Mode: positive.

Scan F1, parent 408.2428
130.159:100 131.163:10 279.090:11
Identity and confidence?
By mass alone: 130.159 C8H20N+. Candidate ion formulas, none certain: C19H38NO6S+ (score 0.11, explains 82%). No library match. Observed at 124 s.

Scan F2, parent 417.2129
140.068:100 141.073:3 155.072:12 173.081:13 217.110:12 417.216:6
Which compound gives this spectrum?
Candidate ion formulas, none certain: C21H29N4O5+ (score 0.11, explains 85%). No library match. Observed at 125 s.

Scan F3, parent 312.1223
81.071:2[C6H9+] 89.061:2 103.077:3[C5H11O2+] 133.087:2 138.057:3[C7H8NO2+] 156.013:2 156.079:3 212.071:5[C13H10NO2+] 240.102:15[C15H14NO2+ (C3H4O2 lost)] 241.108:3 266.085:8 267.089:2 284.091:31[C16H14NO4+ (C2H4 lost)] 285.095:8 312.122:100[precursor]
What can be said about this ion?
C18H18NO4+; most likely C18H17NO4 as [M+H]+. No structure assigned. Estimated probability 0.90. Observed at 239 s.

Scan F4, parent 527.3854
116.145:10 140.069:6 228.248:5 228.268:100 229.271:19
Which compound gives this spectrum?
By mass alone: 116.145 C7H18N+. Candidate ion formulas, none certain: C32H51N2O4+ (score 0.13, explains 60%). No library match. Observed at 282 s.

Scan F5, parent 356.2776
81.071:21[C6H9+] 87.045:6[C4H7O2+] 89.061:20 90.978:20 95.087:33[C7H11+] 103.077:20[C5H11O2+] 109.102:36[C8H13+] 113.097:8[C7H13O+] 121.102:7[C9H13+] 123.118:10[C9H15+] 125.856:5 133.087:6 167.145:5[C11H19O+] 168.138:49[C10H18NO+] 186.149:48[C10H20NO2+] 210.152:23 220.938:10 278.249:6[C18H32NO+ (C2H6O3 lost)] 279.236:23[C18H31O2+ (C2H7NO2 lost)] 296.263:27 339.234:6 356.279:100[precursor]
Annotation?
Composition C20H38NO4+; not identified further. This scan alone may not settle the call. Estimated probability 0.93. Observed at 344 s.

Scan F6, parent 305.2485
81.071:15[C6H9+] 83.087:9[C6H11+] 89.061:8 90.977:35 95.086:27[C7H11+] 97.102:7[C7H13+] 107.087:9[C8H11+] 109.103:17[C8H13+] 121.103:8[C9H13+] 123.118:7[C9H15+] 133.103:25[C10H13+] 135.118:7[C10H15+] 155.072:15 173.082:8 173.134:15[C13H17+] 201.164:50[C15H21+] 213.167:8 259.246:15[C19H31+ (CH2O2 lost)] 269.227:29[C20H29+ (2 H2O lost)] 287.237:92[C20H31O+ (H2O lost)] 288.245:18 305.247:100[precursor]
Best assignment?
Tentative composition C20H33O2+. This scan alone may not settle the call. Estimated probability 0.89. Observed at 497 s.

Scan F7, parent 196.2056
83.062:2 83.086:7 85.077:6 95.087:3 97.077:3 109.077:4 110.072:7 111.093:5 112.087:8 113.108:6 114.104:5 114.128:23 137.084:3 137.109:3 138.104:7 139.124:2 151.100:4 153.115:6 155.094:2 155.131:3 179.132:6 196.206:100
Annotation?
[M+H]+ of C13H25N; a weak lead is N,N-Dicyclohexylmethylamine, CN(C1CCCCC1)C1CCCCC1 or something close to it. Observed at 521 s.

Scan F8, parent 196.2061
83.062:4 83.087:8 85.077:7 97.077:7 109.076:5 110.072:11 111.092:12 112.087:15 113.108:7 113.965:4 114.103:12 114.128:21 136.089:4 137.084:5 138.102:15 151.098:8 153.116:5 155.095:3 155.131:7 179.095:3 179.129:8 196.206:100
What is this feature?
Likely N,N-Dicyclohexylmethylamine, CN(C1CCCCC1)C1CCCCC1 or a close isomer (C13H25N, [M+H]+). Observed at 541 s.

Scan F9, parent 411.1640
89.061:1[C4H9O2+] 95.087:1[C7H11+] 151.088:1 189.018:2 301.141:4[C16H22NaO4+] 343.228:1 411.162:100[precursor]
What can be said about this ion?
[M+Na]+ of C18H28O9; a weak lead is 1,4,7,14,17-pentaoxacyclotricosane-8,13,18,23-tetrone, O=C1CCCCC(=O)OCCOC(=O)CCCCC(=O)OCCOCCO1 or something close to it. This ion alone may not settle the call. Estimated probability 0.51. Observed at 552 s.

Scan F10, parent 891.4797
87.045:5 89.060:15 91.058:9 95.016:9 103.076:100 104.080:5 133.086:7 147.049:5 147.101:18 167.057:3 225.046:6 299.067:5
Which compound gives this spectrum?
By mass alone: 89.060 C4H9O2+, 87.045 C4H7O2+. Formula: undetermined. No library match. Observed at 577 s.

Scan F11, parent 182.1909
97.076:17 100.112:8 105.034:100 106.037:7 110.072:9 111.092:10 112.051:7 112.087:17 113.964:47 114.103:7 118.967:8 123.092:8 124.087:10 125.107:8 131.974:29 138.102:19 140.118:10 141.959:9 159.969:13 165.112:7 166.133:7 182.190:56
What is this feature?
Tentative composition C12H24N+. Much of the strong signal is not assigned to this ion. Observed at 586 s.

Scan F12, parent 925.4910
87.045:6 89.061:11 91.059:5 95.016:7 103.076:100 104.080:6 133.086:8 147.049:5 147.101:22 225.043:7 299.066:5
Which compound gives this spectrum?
By mass alone: 89.061 C4H9O2+, 87.045 C4H7O2+. Formula: undetermined. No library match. Observed at 594 s.

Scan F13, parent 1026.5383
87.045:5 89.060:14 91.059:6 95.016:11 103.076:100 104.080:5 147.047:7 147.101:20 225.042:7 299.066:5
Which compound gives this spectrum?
By mass alone: 89.060 C4H9O2+, 87.045 C4H7O2+. Formula: undetermined. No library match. Observed at 596 s.

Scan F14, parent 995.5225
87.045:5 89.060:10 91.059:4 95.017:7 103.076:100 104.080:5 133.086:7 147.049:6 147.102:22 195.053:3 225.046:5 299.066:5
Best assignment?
By mass alone: 89.060 C4H9O2+, 87.045 C4H7O2+. Formula: undetermined. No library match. Observed at 599 s.

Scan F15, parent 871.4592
87.045:4[C4H7O2+] 89.061:14 91.059:7 95.017:9 103.076:100[C5H11O2+] 104.080:6 133.088:7 147.049:9 147.101:22[C7H15O3+] 225.046:6 299.065:5[C9H15O11+]
What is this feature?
Tentative composition C51H67O12+. Estimated probability 0.51. Observed at 600 s.

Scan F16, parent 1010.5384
89.060:12[C4H9O2+] 91.059:5 95.017:6 103.076:100[C5H11O2+] 104.080:4 133.088:6[C6H13O3+] 147.047:7 147.101:21[C7H15O3+] 225.046:6 299.066:4
Best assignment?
Tentative composition C44H84NO24+. Estimated probability 0.51. Observed at 615 s.

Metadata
MS platform: Q Exactive
Preparation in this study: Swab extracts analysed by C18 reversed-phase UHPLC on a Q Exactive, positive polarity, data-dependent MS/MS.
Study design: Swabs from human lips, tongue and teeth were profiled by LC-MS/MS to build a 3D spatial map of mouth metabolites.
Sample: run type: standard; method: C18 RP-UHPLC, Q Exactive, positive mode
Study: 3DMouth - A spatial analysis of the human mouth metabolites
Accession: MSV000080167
